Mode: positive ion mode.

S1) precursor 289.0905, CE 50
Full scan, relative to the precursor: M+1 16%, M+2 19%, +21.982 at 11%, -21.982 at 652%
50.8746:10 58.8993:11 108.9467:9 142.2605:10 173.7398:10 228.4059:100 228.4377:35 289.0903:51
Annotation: The ion is C11H14N4NaO4+. Another ion of the same compound would help confirm this. Some main peaks are unassigned, so the spectrum may be mixed. RT 8.6 min.

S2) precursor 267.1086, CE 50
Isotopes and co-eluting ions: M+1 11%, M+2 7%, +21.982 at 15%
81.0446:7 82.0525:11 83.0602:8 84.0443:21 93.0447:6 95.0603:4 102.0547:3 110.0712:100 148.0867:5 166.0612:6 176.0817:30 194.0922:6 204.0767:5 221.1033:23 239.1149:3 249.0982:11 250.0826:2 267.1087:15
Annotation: Tentatively O=C1CCC(C(=O)NC(Cc2cnc[nH]2)C(=O)O)N1 or a related isomer (C11H14N4O4, [M+H]+). (p = 0.52). RT 8.6 min.
Peak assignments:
- 81.0446 C4H5N2+
- 83.0602 C4H7N2+
- 84.0443 C4H6NO+
- 93.0447 C5H5N2+
- 110.0712 C5H8N3+
- 148.0867 C8H10N3+
- 166.0612 C7H8N3O2+
- 176.0817 C9H10N3O+
- 194.0922 C9H12N3O2+
- 204.0767 C10H10N3O2+
- 221.1033 C10H13N4O2+
- 249.0982 C11H13N4O3+
- 267.1087 C11H15N4O4+ precursor
Candidates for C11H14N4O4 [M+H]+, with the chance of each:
- 36% O=C1CCC(C(=O)NC(Cc2cnc[nH]2)C(=O)O)N1
- 64% something else

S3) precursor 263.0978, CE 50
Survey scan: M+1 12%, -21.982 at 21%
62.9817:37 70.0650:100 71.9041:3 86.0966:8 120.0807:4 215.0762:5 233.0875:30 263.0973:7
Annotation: Mass differences fit CH2O to 233.0875. Low-mass fragments fit 70.0650 C4H8N+. Possible markers: 70.0650 (proline immonium). RT 8.6 min.

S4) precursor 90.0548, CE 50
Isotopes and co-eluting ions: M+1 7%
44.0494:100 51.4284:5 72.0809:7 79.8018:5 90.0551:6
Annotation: C3H8NO2+; most likely C3H7NO2 as [M+H]+. No structure assigned. Class: Carboxylic acids and derivatives. (p = 0.99). RT 8.6 min.
Peak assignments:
- 44.0494 C2H6N+
- 90.0551 C3H8NO2+ precursor
Candidates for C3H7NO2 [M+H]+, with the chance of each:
- 26% Alanine, CC(N)C(=O)O
- 13% Sarcosine, CNCC(=O)O
- 61% something else

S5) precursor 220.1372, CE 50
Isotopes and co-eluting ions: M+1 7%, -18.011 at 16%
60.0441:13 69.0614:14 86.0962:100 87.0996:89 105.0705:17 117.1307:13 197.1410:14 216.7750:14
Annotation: The ion is C9H19N2O4+. The selected precursor is its M+1 isotope peak. RT 8.6 min.

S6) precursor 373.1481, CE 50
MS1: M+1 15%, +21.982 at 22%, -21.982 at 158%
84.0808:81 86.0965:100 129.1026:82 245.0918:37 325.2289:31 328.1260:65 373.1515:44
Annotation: Best ion formula, uncertain: C16H22N4NaO5+. (p = 0.51). RT 8.6 min.
Peak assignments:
- 84.0808 C5H10N+
- 86.0965 C5H12N+
- 129.1026 C6H13N2O+
- 245.0918 C13H13N2O3+
- 328.1260 C15H19N3NaO4+
- 373.1515 C16H22N4NaO5+ precursor

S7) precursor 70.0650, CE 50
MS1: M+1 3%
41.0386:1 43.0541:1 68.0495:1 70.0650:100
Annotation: The ion is C4H8N+. (p = 0.99). RT 8.6 min.
Peak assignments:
- 41.0386 C3H5+
- 43.0541 C3H7+
- 70.0650 C4H8N+ precursor

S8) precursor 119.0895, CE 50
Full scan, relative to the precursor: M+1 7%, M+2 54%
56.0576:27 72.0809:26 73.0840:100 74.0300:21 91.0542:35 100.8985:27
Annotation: Mass differences fit CH2O2 to 73.0840. RT 8.6 min.

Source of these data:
Organism or sample type: Escherichia coli
Mass spectrometer: Thermo Orbitrap Exploris 240
Material: culture supernatant
Dose: 4x MIC
Strain: clinical isolate
Time: 4 h
Title: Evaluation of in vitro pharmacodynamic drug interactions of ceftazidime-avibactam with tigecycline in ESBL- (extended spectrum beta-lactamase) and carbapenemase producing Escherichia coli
